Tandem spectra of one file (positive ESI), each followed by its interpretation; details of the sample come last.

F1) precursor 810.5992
{"mz": [81.867,81.966,86.094,93.962,104.104,123.117,144.070,145.067,146.981,158.966,161.083,184.072,185.082,193.070,207.994,270.971,292.100,407.873,427.232,481.446,551.499,577.510,605.556,606.546,625.515,626.677,627.521,629.542,670.617,673.616,675.507,749.512,751.544,795.526,808.580,810.587], "I": [0.057,0.039,0.053,0.039,0.047,0.048,0.042,0.041,0.184,0.040,0.039,1.000,0.039,0.043,0.048,0.039,0.045,0.044,0.039,0.039,0.039,0.042,0.043,0.039,0.042,0.041,0.057,0.045,0.045,0.039,0.041,0.056,0.045,0.046,0.059,0.125], "assignment": ["","","","","","C9H15+","","","","","","","","","","","","","","","","","C36H78O4P+","","","","","","","","C41H72O5P+","","","","",""]}
Ion C46H85NO8P+, likely [M+H]+ of C46H84NO8P; structure open. Class: Glycerophospholipids. Estimated probability 0.94. RT = 8.6 min

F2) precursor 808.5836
{"mz": [87.044,120.948,146.982,147.984,173.132,184.072,185.076,186.079,250.178,361.167,380.122,465.248,506.365,577.534,603.529,604.539,621.477,622.494,623.476,625.522,626.522,626.578,627.535,628.543,628.582,714.925,742.560,745.472,749.511,750.503,751.526,752.529,753.478,804.564,805.678,808.594], "I": [0.055,0.054,0.381,0.092,0.052,1.000,0.090,0.051,0.058,0.051,0.049,0.065,0.057,0.069,0.101,0.060,0.081,0.077,0.065,0.152,0.103,0.070,0.255,0.059,0.061,0.053,0.069,0.065,0.249,0.101,0.217,0.050,0.069,0.069,0.064,0.278], "assignment": ["C4H7O2+","","","","C13H17+","","","","C15H24NO2+","","","","","","","","","C37H69NO4P+","C37H68O5P+","C41H69O4+","C37H73NO4P+","","C41H71O4+","","","","","","C43H74O8P+ (loss of C3H9N)","C42H73NO8P+ (loss of C4H10)","C43H76O8P+ (loss of C3H7N)","","","","",""]}
Probably PC 38:5, C46H82NO8P, as [M+H]+. Estimated probability 0.86. RT = 8.9 min

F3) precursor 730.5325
{"mz": [47.068,63.970,87.062,97.096,123.118,131.845,133.083,184.072,185.072,201.118,251.986,265.258,268.161,273.161,274.179,281.267,284.182,293.912,294.270,323.115,323.155,324.224,362.020,415.212,422.225,447.064,543.500,564.515,589.520,590.518,591.497,591.538,669.494,670.503,727.569,728.575], "I": [0.064,0.061,0.104,0.069,0.062,0.083,0.077,1.000,0.058,0.068,0.080,0.101,0.068,0.074,0.062,0.058,0.061,0.072,0.056,0.054,0.064,0.053,0.054,0.061,0.062,0.060,0.088,0.062,0.198,0.064,0.080,0.122,0.086,0.074,0.056,0.069], "assignment": ["","","","","","","","","","","","","","","C17H24NO2+","","","","","","","","","","","","","C39H66NO+","C38H69O4+","","C37H67O5+","","","","",""]}
Ion formula probably C40H77NO8P+. Estimated probability 0.51. RT = 9.1 min

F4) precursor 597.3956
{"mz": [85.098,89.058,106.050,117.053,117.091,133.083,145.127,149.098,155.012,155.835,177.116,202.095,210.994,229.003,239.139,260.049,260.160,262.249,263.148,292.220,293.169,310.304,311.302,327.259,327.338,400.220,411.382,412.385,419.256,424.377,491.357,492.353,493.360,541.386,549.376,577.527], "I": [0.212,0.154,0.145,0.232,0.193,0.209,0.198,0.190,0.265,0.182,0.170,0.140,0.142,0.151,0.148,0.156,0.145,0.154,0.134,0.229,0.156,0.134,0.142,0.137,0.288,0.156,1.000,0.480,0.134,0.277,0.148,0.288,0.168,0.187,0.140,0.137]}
Ion formula probably C29H59NO9P+. The selected precursor is its M+1 isotope peak. RT = 9.4 min

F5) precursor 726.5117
{"mz": [99.083,117.091,118.096,124.992,131.068,133.085,137.101,145.086,175.134,176.136,177.115,184.068,186.123,187.054,204.163,233.175,244.164,244.730,307.218,339.275,399.218,412.082,429.284,480.307,542.478,574.549,581.536,589.518,592.494,671.445,673.435,674.488,685.438,686.436,691.199,723.544], "I": [0.192,1.000,0.258,0.157,0.182,0.171,0.198,0.165,0.152,0.182,0.163,0.192,0.236,0.154,0.217,0.301,0.135,0.141,0.171,0.263,0.146,0.141,0.154,0.135,0.160,0.179,0.222,0.336,0.154,0.141,0.165,0.163,0.442,0.401,0.157,0.182], "assignment": ["","C6H13O2+","","","","","","C7H13O3+","C9H19O3+","","","","","","","C12H25O4+","","","","","","","","C23H47NO7P+","C32H64NO5+","","","C38H69O4+","C36H66NO5+","","","","","","",""]}
Tentatively the lipid PC 32:4 (C40H72NO8P, [M+H]+). This scan alone may not settle the call. Estimated probability 0.55. RT = 9.4 min

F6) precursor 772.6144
{"mz": [85.061,89.058,111.121,115.074,120.965,131.035,133.086,138.038,146.111,146.977,159.134,164.009,175.091,177.109,183.906,184.073,185.071,185.105,195.009,204.147,208.033,222.143,340.291,342.344,434.225,434.352,436.224,437.192,620.462,631.555,633.580,634.577,725.542,756.565,757.591,772.608], "I": [0.127,0.355,0.112,0.127,0.112,0.116,0.230,0.121,0.140,0.112,0.136,0.290,0.125,0.149,0.182,1.000,0.132,0.129,0.235,0.160,0.138,0.114,0.114,0.121,0.118,0.116,0.114,0.114,0.151,0.154,0.145,0.215,0.180,0.136,0.136,0.156], "assignment": ["","","","C6H11O2+","","","","","","","","C4H7NO4P+","","","","","","","","","","","","","C20H37NO7P+","","","","C33H67NO7P+","","C41H77O4+","C40H76NO4+","","","",""]}
Tentatively the lipid PC O-36:2 (C44H86NO7P, [M+H]+). This scan alone may not settle the call. Estimated probability 0.62. RT = 9.9 min

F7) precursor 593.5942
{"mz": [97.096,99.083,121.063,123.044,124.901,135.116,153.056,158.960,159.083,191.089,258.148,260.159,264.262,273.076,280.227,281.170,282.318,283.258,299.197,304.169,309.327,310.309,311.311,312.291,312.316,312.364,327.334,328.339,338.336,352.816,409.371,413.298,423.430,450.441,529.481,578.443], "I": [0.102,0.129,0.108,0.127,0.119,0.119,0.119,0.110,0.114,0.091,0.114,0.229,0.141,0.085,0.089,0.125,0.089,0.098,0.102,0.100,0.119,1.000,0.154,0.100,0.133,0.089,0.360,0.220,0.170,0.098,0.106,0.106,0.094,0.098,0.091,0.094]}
Ion formula probably C38H77N2O2+. RT = 10.1 min

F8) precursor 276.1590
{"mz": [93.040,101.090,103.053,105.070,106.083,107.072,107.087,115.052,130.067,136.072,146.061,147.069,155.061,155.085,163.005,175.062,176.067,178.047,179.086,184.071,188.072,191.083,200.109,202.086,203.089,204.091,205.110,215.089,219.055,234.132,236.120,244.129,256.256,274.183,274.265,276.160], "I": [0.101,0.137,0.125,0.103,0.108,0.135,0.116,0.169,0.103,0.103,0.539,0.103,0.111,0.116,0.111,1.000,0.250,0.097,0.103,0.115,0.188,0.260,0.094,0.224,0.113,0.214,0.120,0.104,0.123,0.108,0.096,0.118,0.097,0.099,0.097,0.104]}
Ion formula probably C16H22NO3+. RT = 11.3 min

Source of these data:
Organism listed for the study: Homo sapiens
Acquired on: maXis
Preparation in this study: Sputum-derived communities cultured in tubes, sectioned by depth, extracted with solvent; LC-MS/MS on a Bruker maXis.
Material: sputum culture section
Study: 3D WinCF Tubes
